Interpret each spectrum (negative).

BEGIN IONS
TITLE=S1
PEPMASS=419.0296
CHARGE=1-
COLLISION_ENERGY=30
164.047 216 C9H8O3-•
165.055 520 C9H9O3-
178.141 97
195.066 216
219.126 126
219.147 134
223.061 999 C11H11O5-
286.293 114
302.084 94
END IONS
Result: C15H15O12S-; most likely C15H16O12S as [M-H]-. No structure assigned. This scan alone may not settle the call. Confidence 0.91. Retention time: 6.1 min.

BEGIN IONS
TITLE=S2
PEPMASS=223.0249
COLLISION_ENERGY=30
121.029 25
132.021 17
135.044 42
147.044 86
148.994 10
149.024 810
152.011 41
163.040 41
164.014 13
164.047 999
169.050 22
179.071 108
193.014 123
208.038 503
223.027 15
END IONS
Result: C10H7O6-; most likely C10H8O6 as [M-H]-. No structure assigned. Some main peaks are unassigned, so the spectrum may be mixed. The spectrum may be mixed. Retention time: 6.1 min.

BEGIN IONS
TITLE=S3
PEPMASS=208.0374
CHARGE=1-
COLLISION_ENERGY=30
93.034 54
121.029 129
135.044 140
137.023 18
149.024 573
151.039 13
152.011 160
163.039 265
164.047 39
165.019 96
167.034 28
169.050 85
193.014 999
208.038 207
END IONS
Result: Candidate ion formulas, none certain: C6H11NO5P-, score 0.19. Retention time: 6.1 min.

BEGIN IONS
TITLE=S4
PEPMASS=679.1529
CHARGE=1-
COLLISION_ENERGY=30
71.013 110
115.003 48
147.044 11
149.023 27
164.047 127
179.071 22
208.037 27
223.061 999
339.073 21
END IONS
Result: The ion is C30H31O18-. Retention time: 6.1 min.

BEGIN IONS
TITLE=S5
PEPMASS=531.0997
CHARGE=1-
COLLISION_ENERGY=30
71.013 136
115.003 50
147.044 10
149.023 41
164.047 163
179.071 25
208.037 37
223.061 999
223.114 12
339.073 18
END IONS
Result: Candidate ion formulas, none certain: C22H27O11S2-, score 0.14. Retention time: 6.1 min.

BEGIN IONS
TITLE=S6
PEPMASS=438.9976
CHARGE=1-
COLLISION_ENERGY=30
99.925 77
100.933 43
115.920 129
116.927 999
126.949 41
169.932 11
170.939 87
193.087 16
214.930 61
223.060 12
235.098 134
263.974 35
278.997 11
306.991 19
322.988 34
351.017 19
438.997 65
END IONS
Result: Likely inorganic or metal-containing ion. Confidence 0.80. Retention time: 6.1 min.

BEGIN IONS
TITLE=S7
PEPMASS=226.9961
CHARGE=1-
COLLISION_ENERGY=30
57.033 152 C3H5O-
59.013 15
68.997 26
71.013 175 C3H3O2-
73.028 51 C3H5O2-
83.013 103 C4H3O2-
85.028 145 C4H5O2-
87.008 25
99.008 999 C4H3O3-
101.023 26
111.008 448 C5H3O3-
112.987 834 C4HO4-
115.003 26
129.018 251 C5H5O4- (CH3ClO3 lost)
142.998 112 C5H3O5- (CH5ClO2 lost)
145.013 11
173.009 288 C6H5O6- (H3ClO lost)
191.019 43 C6H7O7- (HCl lost)
208.984 25
226.997 112 precursor
END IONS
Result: C6H8ClO7-; most likely C6H9ClO7 as [M-H]-. No structure assigned. Confidence 0.81. Retention time: 6.1 min.
Possible structures (probability): 0.08 O=C1OC(C(O)CO)C2(O)OC12O as [M+Cl]-; 0.07 5-[(1S)-1,2-dihydroxyethyl]-4-hydroperoxyoxolane-2,3-dione, O=C1OC(C(O)CO)C(OO)C1=O as [M+Cl]-; 0.06 5-[(1S)-1,2-dihydroxyethyl]-3,3-dihydroxyoxolane-2,4-dione, O=C1OC(C(O)CO)C(=O)C1(O)O as [M+Cl]-; 0.04 O=C(O)C(O)C(O)C(Cl)C(O)C(=O)O as [M-H]- (in silico); 0.75 none of these

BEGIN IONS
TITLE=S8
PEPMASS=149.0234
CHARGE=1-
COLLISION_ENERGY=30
89.024 25
93.033 113 C6H5O- (C2O2 lost)
114.031 24
121.029 999 C7H5O2- (CO lost)
149.024 220 precursor
END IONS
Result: Ion formula probably C8H5O3-. Confidence 0.82. Retention time: 6.1 min.

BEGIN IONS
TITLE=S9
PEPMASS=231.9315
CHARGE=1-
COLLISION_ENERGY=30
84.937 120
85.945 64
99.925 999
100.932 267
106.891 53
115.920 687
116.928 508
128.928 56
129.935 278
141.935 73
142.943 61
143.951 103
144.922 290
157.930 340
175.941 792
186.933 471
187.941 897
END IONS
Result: Likely inorganic or metal-containing ion. Confidence 0.80. Retention time: 6.1 min.

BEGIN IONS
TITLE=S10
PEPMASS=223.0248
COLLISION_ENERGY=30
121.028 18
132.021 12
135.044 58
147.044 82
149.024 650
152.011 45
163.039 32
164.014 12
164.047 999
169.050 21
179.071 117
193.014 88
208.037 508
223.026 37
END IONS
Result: C10H7O6-; most likely C10H8O6 as [M-H]-. No structure assigned. Some main peaks are unassigned, so the spectrum may be mixed. The spectrum may be mixed. Retention time: 6.1 min.

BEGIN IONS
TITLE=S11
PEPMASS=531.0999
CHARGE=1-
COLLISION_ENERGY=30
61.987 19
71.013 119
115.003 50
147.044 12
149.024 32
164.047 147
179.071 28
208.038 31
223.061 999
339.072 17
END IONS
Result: No annotation. Retention time: 6.2 min.

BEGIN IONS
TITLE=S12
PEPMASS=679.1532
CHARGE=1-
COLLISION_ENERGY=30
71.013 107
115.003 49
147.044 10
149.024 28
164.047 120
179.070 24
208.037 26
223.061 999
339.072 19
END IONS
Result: The ion is C30H31O18-. Retention time: 6.2 min.

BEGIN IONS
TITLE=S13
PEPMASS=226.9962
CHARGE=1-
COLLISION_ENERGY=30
57.033 147 C3H5O-
59.013 25
60.992 10
68.997 12
71.013 188 C3H3O2-
73.028 56 C3H5O2-
83.013 119 C4H3O2-
85.028 142 C4H5O2-
87.008 15
99.008 999 C4H3O3-
101.023 25
111.008 444 C5H3O3-
112.987 874 C4HO4-
115.003 11
129.018 267 C5H5O4- (CH3ClO3 lost)
142.998 97 C5H3O5- (CH5ClO2 lost)
145.013 11
173.008 295 C6H5O6- (H3ClO lost)
191.019 40 C6H7O7- (HCl lost)
208.985 29
218.227 11
226.996 145 precursor
END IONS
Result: C6H8ClO7-; most likely C6H9ClO7 as [M-H]-. No structure assigned. Confidence 0.81. Retention time: 6.2 min.
Possible structures (probability): 0.08 O=C1OC(C(O)CO)C2(O)OC12O as [M+Cl]-; 0.07 5-[(1S)-1,2-dihydroxyethyl]-4-hydroperoxyoxolane-2,3-dione, O=C1OC(C(O)CO)C(OO)C1=O as [M+Cl]-; 0.06 5-[(1S)-1,2-dihydroxyethyl]-3,3-dihydroxyoxolane-2,4-dione, O=C1OC(C(O)CO)C(=O)C1(O)O as [M+Cl]-; 0.04 O=C(O)C(O)C(O)C(Cl)C(O)C(=O)O as [M-H]- (in silico); 0.75 none of these

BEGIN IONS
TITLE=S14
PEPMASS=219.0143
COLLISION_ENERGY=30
57.033 357 C3H5O-
71.013 292 C3H3O2-
85.028 315 C4H5O2-
99.008 905 C4H3O3-
111.008 628 C5H3O3-
112.987 283 C4HO4-
129.018 346 C5H5O4- (C2H2O4 lost)
213.003 999
213.029 834
END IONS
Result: The ion is C7H7O8-. Confidence 0.99. Retention time: 6.2 min.

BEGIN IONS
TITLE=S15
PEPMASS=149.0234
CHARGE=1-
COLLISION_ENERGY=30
59.013 49
93.033 68 C6H5O- (C2O2 lost)
121.029 999 C7H5O2- (CO lost)
149.024 202 precursor
END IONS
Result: Ion formula probably C8H5O3-. This scan alone may not settle the call. Confidence 0.75. Retention time: 6.2 min.

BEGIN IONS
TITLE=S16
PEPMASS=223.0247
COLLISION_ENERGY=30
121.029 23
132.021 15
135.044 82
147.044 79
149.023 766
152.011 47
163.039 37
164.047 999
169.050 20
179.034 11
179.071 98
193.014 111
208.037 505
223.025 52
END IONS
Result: C10H7O6-; most likely C10H8O6 as [M-H]-. No structure assigned. Some main peaks are unassigned, so the spectrum may be mixed. The spectrum may be mixed. Retention time: 6.2 min.

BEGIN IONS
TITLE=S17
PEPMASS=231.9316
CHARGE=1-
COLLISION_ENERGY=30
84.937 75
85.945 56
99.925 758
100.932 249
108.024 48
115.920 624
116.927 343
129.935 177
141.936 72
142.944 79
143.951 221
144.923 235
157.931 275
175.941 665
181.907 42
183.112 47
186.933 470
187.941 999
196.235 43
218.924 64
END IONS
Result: Likely inorganic or metal-containing ion. Confidence 0.80. Retention time: 6.2 min.

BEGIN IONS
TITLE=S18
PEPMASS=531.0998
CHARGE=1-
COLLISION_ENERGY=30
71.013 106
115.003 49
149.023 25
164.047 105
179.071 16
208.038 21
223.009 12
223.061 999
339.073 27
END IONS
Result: Candidate ion formulas, none certain: C22H27O11S2-, score 0.14. Retention time: 6.2 min.

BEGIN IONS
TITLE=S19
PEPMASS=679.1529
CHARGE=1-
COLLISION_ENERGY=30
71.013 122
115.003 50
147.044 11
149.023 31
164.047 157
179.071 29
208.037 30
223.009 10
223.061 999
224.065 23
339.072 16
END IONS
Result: The ion is C30H31O18-. Retention time: 6.2 min.

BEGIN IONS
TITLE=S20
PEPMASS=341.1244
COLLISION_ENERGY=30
71.013 374 C3H3O2-
72.016 52
73.017 66
115.002 262 C4H3O4-
117.007 27
133.013 56 C4H5O5-
149.024 120 C8H5O3-
150.027 27
151.028 102
164.047 355 C9H8O3-•
165.051 175
166.052 267
179.071 25
181.076 24
181.123 195 C11H17O2-
208.037 30
210.042 73
217.237 52
223.061 578 C11H11O5-
224.065 390
225.067 967
225.113 999 C12H17O4-
END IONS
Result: C16H21O8-; most likely C16H22O8 as [M-H]-. No structure assigned. Confidence 0.79. The spectrum may be mixed. Retention time: 6.2 min.

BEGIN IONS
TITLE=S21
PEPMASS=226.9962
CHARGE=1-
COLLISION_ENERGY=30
57.033 137 C3H5O-
59.013 13
68.997 15
71.013 151 C3H3O2-
73.028 50 C3H5O2-
83.013 105 C4H3O2-
85.028 150 C4H5O2-
98.988 13
99.008 999 C4H3O3-
101.023 17
111.008 470 C5H3O3-
112.987 809 C4HO4-
129.018 268 C5H5O4- (CH3ClO3 lost)
142.998 110 C5H3O5- (CH5ClO2 lost)
145.013 14
173.008 323 C6H5O6- (H3ClO lost)
191.019 45 C6H7O7- (HCl lost)
208.986 17
218.820 27
226.996 155 precursor
END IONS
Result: C6H8ClO7-; most likely C6H9ClO7 as [M-H]-. No structure assigned. Confidence 0.81. Retention time: 6.2 min.
Possible structures (probability): 0.08 O=C1OC(C(O)CO)C2(O)OC12O as [M+Cl]-; 0.07 5-[(1S)-1,2-dihydroxyethyl]-4-hydroperoxyoxolane-2,3-dione, O=C1OC(C(O)CO)C(OO)C1=O as [M+Cl]-; 0.06 5-[(1S)-1,2-dihydroxyethyl]-3,3-dihydroxyoxolane-2,4-dione, O=C1OC(C(O)CO)C(=O)C1(O)O as [M+Cl]-; 0.04 O=C(O)C(O)C(O)C(Cl)C(O)C(=O)O as [M-H]- (in silico); 0.75 none of these

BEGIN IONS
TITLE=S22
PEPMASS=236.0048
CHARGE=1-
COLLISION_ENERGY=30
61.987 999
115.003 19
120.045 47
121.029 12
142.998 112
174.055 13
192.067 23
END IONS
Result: Candidate ion formulas, none certain: C6H6NO9-, score 0.64; C7H10NO4S2-, score 0.36. Retention time: 6.2 min.

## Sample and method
Organism: Arabidopsis thaliana
Acquired on: Thermo Q Exactive HF hybrid Orbitrap
This injection: method: HILIC amide, negative mode; material: plant tissue
Title: Arabidopsis Nit1 knockout metabolomics
